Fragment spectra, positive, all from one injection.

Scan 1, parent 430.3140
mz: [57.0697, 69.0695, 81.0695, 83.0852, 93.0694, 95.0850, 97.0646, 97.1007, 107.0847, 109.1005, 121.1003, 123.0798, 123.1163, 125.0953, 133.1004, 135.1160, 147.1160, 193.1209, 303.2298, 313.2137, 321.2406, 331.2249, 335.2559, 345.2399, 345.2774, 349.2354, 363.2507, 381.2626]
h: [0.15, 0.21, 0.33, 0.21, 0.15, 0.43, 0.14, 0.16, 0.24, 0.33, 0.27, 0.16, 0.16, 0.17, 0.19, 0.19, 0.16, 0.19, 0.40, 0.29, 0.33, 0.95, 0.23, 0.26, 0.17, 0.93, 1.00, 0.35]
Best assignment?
Formula candidates: C23H44NO6+ (95% of fragment height). Under C23H44NO6+: fragments: 363.2507 C22H35O4+, 349.2354 C21H33O4+, 345.2399 C22H33O3+, 335.2559 C21H35O3+, 331.2249 C21H31O3+, 321.2406 C20H33O3+, 313.2137 C21H29O2+, 303.2298 C20H31O2+, 193.1209 C12H17O2+, 147.1160 C11H15+, 135.1160 C10H15+, 133.1004 C10H13+, 125.0953 C8H13O+, 123.1163 C9H15+, 123.0798 C8H11O+, 121.1003 C9H13+, 109.1005 C8H13+, 107.0847 C8H11+, 97.1007 C7H13+, 97.0646 C6H9O+, 95.0850 C7H11+, 93.0694 C7H9+, 83.0852 C6H11+, 81.0695 C6H9+, 69.0695 C5H9+, 57.0697 C4H9+. Elutes at 10.3 min.

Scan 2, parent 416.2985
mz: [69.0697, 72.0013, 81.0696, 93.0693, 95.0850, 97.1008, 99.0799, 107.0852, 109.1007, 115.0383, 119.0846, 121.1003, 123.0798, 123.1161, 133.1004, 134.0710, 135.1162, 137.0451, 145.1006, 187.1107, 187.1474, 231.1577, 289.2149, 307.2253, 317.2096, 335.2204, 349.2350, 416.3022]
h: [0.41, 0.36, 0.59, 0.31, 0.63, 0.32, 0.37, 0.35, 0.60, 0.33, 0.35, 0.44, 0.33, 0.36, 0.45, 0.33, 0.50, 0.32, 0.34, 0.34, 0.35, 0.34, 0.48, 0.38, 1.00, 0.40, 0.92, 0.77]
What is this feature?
Formula candidates: C22H42NO6+ (96% of fragment height). Under C22H42NO6+: fragment formulas: 349.2350 C21H33O4+, 335.2204 C20H31O4+, 317.2096 C20H29O3+, 307.2253 C19H31O3+, 289.2149 C19H29O2+, 231.1577 C12H23O4+, 187.1474 C14H19+, 187.1107 C13H15O+, 145.1006 C11H13+, 135.1162 C10H15+, 133.1004 C10H13+, 123.1161 C9H15+, 123.0798 C8H11O+, 121.1003 C9H13+, 119.0846 C9H11+, 115.0383 C5H7O3+, 109.1007 C8H13+, 107.0852 C8H11+, 99.0799 C6H11O+, 97.1008 C7H13+, 95.0850 C7H11+, 93.0693 C7H9+, 81.0696 C6H9+, 69.0697 C5H9+. Elutes at 10.3 min.

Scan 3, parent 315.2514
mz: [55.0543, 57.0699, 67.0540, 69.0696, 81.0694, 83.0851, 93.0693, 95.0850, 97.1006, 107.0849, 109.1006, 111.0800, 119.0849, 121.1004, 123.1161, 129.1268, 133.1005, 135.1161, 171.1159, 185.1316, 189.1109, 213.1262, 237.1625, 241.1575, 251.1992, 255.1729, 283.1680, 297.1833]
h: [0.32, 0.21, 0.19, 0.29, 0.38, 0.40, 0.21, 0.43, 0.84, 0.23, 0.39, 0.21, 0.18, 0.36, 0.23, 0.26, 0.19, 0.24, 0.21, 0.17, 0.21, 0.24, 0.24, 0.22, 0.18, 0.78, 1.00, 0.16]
ion: ["C4H7+", "C4H9+", "C5H7+", "C5H9+", "C6H9+", "C6H11+", "C7H9+", "C7H11+", "C7H13+", "C8H11+", "C8H13+", "C7H11O+", "C9H11+ (loss of C9H24O4)", "C9H13+ (loss of C9H22O4)", "C9H15+ (loss of C9H20O4)", "C8H17O+ (loss of C10H18O3)", "C10H13+ (loss of C8H22O4)", "C10H15+ (loss of C8H20O4)", "C13H15+ (loss of C5H20O4)", null, "C9H17O4+ (loss of C9H18)", null, null, null, "C16H27O2+ (loss of C2H8O2)", null, null, null]
Identity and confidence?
C18H35O4+; most likely C18H34O4 as [M+H]+. No structure assigned. Elutes at 10.4 min.

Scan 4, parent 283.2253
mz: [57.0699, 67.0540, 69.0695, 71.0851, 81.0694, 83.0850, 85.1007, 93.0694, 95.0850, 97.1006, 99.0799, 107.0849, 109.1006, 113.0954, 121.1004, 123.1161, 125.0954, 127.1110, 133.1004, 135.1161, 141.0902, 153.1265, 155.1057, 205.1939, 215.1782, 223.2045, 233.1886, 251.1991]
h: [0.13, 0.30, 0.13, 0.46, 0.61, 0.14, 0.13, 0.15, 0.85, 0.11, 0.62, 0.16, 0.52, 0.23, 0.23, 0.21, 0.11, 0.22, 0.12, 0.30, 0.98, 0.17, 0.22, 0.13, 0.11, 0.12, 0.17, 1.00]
ion: ["C4H9+", "C5H7+", "C5H9+", "C5H11+", "C6H9+", "C6H11+", "C6H13+ (loss of C11H18O3)", "C7H9+ (loss of C10H22O3)", "C7H11+ (loss of C10H20O3)", "C7H13+ (loss of C10H18O3)", "C6H11O+ (loss of C11H20O2)", "C8H11+ (loss of C9H20O3)", "C8H13+ (loss of C9H18O3)", "C7H13O+ (loss of C10H18O2)", "C9H13+ (loss of C8H18O3)", "C9H15+ (loss of C8H16O3)", "C8H13O+ (loss of C9H18O2)", "C8H15O+ (loss of C9H16O2)", "C10H13+ (loss of C7H18O3)", "C10H15+ (loss of C7H16O3)", "C8H13O2+ (loss of C9H18O)", "C10H17O+ (loss of C7H14O2)", "C9H15O2+ (loss of C8H16O)", "C15H25+ (loss of C2H6O3)", "C16H23+ (loss of CH8O3)", "C15H27O+ (loss of C2H4O2)", "C16H25O+ (loss of CH6O2)", "C16H27O2+ (loss of CH4O)"]
Annotation?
A weak lead: FA 16:2;O methyl ester, C17H30O3, [M+H]+. Elutes at 10.4 min.

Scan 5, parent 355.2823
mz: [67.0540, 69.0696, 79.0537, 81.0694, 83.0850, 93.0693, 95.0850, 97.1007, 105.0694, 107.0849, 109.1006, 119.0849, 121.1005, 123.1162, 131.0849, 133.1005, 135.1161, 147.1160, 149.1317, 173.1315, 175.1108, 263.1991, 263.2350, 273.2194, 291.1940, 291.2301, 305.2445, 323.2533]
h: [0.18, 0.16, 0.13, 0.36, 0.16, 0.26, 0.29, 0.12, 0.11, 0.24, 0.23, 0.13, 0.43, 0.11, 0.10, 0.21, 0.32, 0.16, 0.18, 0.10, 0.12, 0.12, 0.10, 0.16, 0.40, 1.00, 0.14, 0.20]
ion: ["C5H7+", "C5H9+", "C6H7+", "C6H9+", "C6H11+", "C7H9+", "C7H11+", "C7H13+", "C8H9+", "C8H11+", "C8H13+", "C9H11+", "C9H13+", "C9H15+", "C10H11+", "C10H13+", "C10H15+", "C11H15+", "C11H17+", "C13H17+ (loss of C8H22O4)", "C12H15O+ (loss of C9H24O3)", null, "C18H31O+ (loss of C3H8O3)", "C19H29O+ (loss of C2H10O3)", null, "C19H31O2+ (loss of C2H8O2)", null, null]
Identity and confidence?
C21H39O4+; most likely C21H38O4 as [M+H]+. No structure assigned. Elutes at 10.4 min.

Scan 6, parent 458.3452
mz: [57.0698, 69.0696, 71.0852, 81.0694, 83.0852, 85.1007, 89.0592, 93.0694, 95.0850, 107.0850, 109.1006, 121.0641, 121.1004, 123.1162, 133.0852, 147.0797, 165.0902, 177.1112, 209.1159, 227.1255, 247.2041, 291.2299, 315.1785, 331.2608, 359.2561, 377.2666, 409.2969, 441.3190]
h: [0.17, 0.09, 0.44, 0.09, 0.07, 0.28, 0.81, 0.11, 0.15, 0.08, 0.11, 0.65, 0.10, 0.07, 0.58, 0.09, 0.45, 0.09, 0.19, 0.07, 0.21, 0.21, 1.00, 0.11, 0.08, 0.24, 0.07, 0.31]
ion: ["C4H9+", "C5H9+", "C5H11+", "C6H9+", "C6H11+", "C6H13+", null, "C7H9+", "C7H11+", "C8H11+", "C8H13+", "C8H9O+", "C9H13+", "C9H15+", null, "C10H11O+", "C10H13O2+", null, "C12H17O3+", null, "C17H27O+", null, "C16H27O6+ (loss of C9H21N)", "C22H35O2+ (loss of C3H13NO4)", "C23H35O3+ (loss of C2H13NO3)", "C23H37O4+ (loss of C2H11NO2)", null, "C25H45O6+ (loss of NH3)"]
What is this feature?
[M+NH4]+ of C25H44O6; a weak lead is CCCCCCCCCc1ccc(OCCOCCOCCOCCOCCO)cc1 or something close to it. Class: Benzene and substituted derivatives. Elutes at 10.4 min.
Ranked candidates for C25H44O6 [M+NH4]+: CCCCCCC(C)(C)c1ccc(OCCOCCOCCOCCOCCO)cc1 (0.28) | CCCCCCCCCc1ccc(OCCOCCOCCOCCOCCO)cc1 (0.14) | not listed (0.58)

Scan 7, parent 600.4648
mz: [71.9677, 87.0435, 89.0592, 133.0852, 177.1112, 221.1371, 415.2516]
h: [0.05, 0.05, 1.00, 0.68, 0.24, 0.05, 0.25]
ion: [null, "C4H7O2+", "C4H9O2+", "C6H13O3+", "C8H17O4+", "C10H21O5+", "C18H39O10+ (loss of C12H27N)"]
What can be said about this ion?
[M+NH4]+ of C30H62O10; probably Polidocanol, CCCCCCCCCCCCOCCOCCOCCOCCOCCOCCOCCOCCOCCO or a near isomer. Class: Organooxygen compounds. Elutes at 10.5 min.
Ranked candidates for C30H62O10 [M+NH4]+: Polidocanol, CCCCCCCCCCCCOCCOCCOCCOCCOCCOCCOCCOCCOCCO (0.86) | not listed (0.14)

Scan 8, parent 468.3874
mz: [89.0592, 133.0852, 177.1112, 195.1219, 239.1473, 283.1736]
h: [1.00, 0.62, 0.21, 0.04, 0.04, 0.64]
ion: [null, null, null, "C8H19O5+", "C10H23O6+", "C12H27O7+ (loss of C12H27N)"]
Annotation?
C24H54NO7+; most likely C24H50O7 as [M+NH4]+. No structure assigned. Class: Organooxygen compounds. Elutes at 10.5 min.
Ranked candidates for C24H50O7 [M+NH4]+: Hexaethylene glycol monododecyl ether, CCCCCCCCCCCCOCCOCCOCCOCCOCCOCCO (0.38) | CCCCCCCCCCC(C)OCCOCCOCCOCCOCCOCCO (in silico) (0.05) | not listed (0.57)

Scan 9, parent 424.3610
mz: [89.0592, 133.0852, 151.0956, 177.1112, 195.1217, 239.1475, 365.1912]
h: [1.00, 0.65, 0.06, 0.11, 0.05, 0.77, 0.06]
ion: [null, null, "C6H15O4+", null, "C8H19O5+", "C10H23O6+ (loss of C12H27N)", null]
Best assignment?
[M+NH4]+ of C22H46O6; probably Laureth-5, CCCCCCCCCCCCOCCOCCOCCOCCOCCO or a near isomer. Class: Organooxygen compounds. Elutes at 10.5 min.
Ranked candidates for C22H46O6 [M+NH4]+: Laureth-5, CCCCCCCCCCCCOCCOCCOCCOCCOCCO (0.49) | CCCCCCCCCCC(C)OCCOCCOCCOCCOCCO (0.17) | CCCCCCCCCC(CC)OCCOCCOCCOCCOCCO (0.09) | CCCCCCCC(CCCC)OCCOCCOCCOCCOCCO (0.04) | not listed (0.21)

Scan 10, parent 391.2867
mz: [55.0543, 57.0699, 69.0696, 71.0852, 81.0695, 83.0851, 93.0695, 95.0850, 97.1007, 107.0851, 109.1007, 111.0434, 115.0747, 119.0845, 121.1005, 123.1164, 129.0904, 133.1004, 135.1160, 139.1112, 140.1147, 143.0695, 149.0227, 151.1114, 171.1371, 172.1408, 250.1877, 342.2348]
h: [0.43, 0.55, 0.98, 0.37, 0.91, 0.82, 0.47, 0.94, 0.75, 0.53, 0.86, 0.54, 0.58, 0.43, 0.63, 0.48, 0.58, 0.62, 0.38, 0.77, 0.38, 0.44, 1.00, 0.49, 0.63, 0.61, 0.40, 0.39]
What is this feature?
Low-mass fragments fit 171.1371 C10H19O2+, 143.0695 C7H11O3+, 139.1112 C9H15O+, 135.1160 C10H15+, 133.1004 C10H13+, 129.0904 C7H13O2+, 123.1164 C9H15+, 121.1005 C9H13+, 119.0845 C9H11+, 115.0747 C6H11O2+, 111.0434 C6H7O2+, 109.1007 C8H13+, 107.0851 C8H11+, 97.1007 C7H13+, 95.0850 C7H11+, 93.0695 C7H9+, 83.0851 C6H11+, 81.0695 C6H9+, 71.0852 C5H11+, 69.0696 C5H9+, 57.0699 C4H9+, 55.0543 C4H7+. Elutes at 10.5 min.

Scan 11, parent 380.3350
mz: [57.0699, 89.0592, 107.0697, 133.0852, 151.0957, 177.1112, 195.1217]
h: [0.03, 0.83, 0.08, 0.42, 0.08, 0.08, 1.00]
ion: [null, null, "C4H11O3+", null, "C6H15O4+", null, "C8H19O5+ (loss of C12H27N)"]
What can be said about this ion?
[M+NH4]+ of C20H42O5; a weak lead is 3,6,9,12-Tetraoxatetracosan-1-ol, CCCCCCCCCCCCOCCOCCOCCOCCO or something close to it. Class: Organooxygen compounds. Elutes at 10.5 min.
Ranked candidates for C20H42O5 [M+NH4]+: 3,6,9,12-Tetraoxatetracosan-1-ol, CCCCCCCCCCCCOCCOCCOCCOCCO (0.69) | 2-[2-[2-(2-dodecan-2-yloxyethoxy)ethoxy]ethoxy]ethanol, CCCCCCCCCCC(C)OCCOCCOCCOCCO (0.09) | 2-[2-[2-(2-dodecan-3-yloxyethoxy)ethoxy]ethoxy]ethanol, CCCCCCCCCC(CC)OCCOCCOCCOCCO (0.06) | not listed (0.16)

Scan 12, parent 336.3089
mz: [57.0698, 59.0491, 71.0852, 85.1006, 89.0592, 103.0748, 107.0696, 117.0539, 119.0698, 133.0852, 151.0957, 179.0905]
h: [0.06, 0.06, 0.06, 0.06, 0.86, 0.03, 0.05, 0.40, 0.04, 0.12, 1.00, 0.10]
ion: ["C4H9+", "C3H7O+", "C5H11+", "C6H13+", null, null, "C4H11O3+", "C5H9O3+", null, null, "C6H15O4+ (loss of C12H27N)", null]
What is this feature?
[M+NH4]+ of C18H38O4; a weak lead is Triethylene Glycol Monododecyl Ether, CCCCCCCCCCCCOCCOCCOCCO or something close to it. Class: Organooxygen compounds. Elutes at 10.6 min.
Ranked candidates for C18H38O4 [M+NH4]+: Triethylene Glycol Monododecyl Ether, CCCCCCCCCCCCOCCOCCOCCO (0.68) | 2-[2-[2-(10-methylundecoxy)ethoxy]ethoxy]ethanol, CC(C)CCCCCCCCCOCCOCCOCCO (0.06) | 2-[2-[2-(3-methylundecoxy)ethoxy]ethoxy]ethanol, CCCCCCCCC(C)CCOCCOCCOCCO (0.05) | 2-[2-[2-(9-methylundecoxy)ethoxy]ethoxy]ethanol, CCC(C)CCCCCCCCOCCOCCOCCO (0.04) | 2-[2-[2-(5-methylundecoxy)ethoxy]ethoxy]ethanol, CCCCCCC(C)CCCCOCCOCCOCCO (0.03) | not listed (0.14)

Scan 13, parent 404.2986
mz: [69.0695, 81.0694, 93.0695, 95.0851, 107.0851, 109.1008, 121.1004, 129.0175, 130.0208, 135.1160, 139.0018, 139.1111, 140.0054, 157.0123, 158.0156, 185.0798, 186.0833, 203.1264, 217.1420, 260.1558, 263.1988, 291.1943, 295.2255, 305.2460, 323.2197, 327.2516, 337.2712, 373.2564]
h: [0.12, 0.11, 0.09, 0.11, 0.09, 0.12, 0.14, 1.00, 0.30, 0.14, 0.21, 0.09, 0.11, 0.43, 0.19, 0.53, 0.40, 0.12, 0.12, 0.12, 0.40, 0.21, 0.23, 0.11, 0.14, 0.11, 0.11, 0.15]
ion: ["C5H9+", "C6H9+", "C7H9+", "C7H11+", "C8H11+", "C8H13+", "C9H13+", "C5H5O4+", null, "C10H15+", null, "C9H15O+", null, "C6H5O5+", null, "C9H13O4+", null, "C10H19O4+", "C11H21O4+ (loss of C10H21NO2)", null, null, "C18H27O3+ (loss of C3H15NO3)", "C18H31O3+ (loss of C3H11NO3)", "C20H33O2+ (loss of CH9NO4)", "C19H31O4+ (loss of C2H11NO2)", "C19H35O4+ (loss of C2H7NO2)", null, "C20H37O6+ (loss of CH5N)"]
Best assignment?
C21H42NO6+; most likely C21H38O6 as [M+NH4]+. No structure assigned. This scan alone may not settle the call. Elutes at 10.6 min.

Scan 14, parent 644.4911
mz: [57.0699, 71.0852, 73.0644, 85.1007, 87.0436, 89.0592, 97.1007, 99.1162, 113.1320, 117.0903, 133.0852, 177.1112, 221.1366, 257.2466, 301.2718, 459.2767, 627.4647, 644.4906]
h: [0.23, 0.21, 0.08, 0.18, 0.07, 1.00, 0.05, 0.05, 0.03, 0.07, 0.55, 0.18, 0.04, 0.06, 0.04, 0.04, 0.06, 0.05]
ion: ["C4H9+", "C5H11+", "C4H9O+", "C6H13+", "C4H7O2+", "C4H9O2+", "C7H13+", "C7H15+", null, "C6H13O2+", "C6H13O3+", "C8H17O4+", null, "C16H33O2+", "C18H37O3+", "C20H43O11+ (loss of C12H27N)", "C32H67O11+ (loss of NH3)", "C32H70NO11+ precursor"]
Best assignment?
[M+NH4]+ of C32H66O11; a weak lead is CCCCCCCCCCCCOCCOCCOCCOCCOCCOCCOCCOCCOCCOCCO or something close to it. Class: Organooxygen compounds. Elutes at 10.6 min.
Ranked candidates for C32H66O11 [M+NH4]+: CCCCCCCCCCCCOCCOCCOCCOCCOCCOCCOCCOCCOCCOCCO (0.53) | not listed (0.47)

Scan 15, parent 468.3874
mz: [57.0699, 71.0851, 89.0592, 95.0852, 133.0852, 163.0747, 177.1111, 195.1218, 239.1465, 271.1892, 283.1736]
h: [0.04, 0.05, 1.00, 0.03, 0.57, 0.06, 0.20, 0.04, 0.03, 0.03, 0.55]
ion: [null, "C5H11+", null, null, null, "C10H11O2+", null, "C8H19O5+", null, null, "C12H27O7+ (loss of C12H27N)"]
What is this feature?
C24H54NO7+; most likely C24H50O7 as [M+NH4]+. No structure assigned. Class: Organooxygen compounds. Elutes at 10.6 min.
Ranked candidates for C24H50O7 [M+NH4]+: Hexaethylene glycol monododecyl ether, CCCCCCCCCCCCOCCOCCOCCOCCOCCOCCO (0.38) | CCCCCCCCCCC(C)OCCOCCOCCOCCOCCOCCO (in silico) (0.05) | not listed (0.57)

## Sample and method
Listed for the study as a whole: environmental samples, Synechococcus
MS platform: Q Exactive Plus
Preparation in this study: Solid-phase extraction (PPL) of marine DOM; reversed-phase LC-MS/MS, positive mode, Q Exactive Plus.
Method: positive mode MS2, Q Exactive Plus
Material: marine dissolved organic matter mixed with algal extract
Data set: DOM Inter-Laboratory-LCMS-2021-Lab030
Keywords: DOM, Interlab study
Accession: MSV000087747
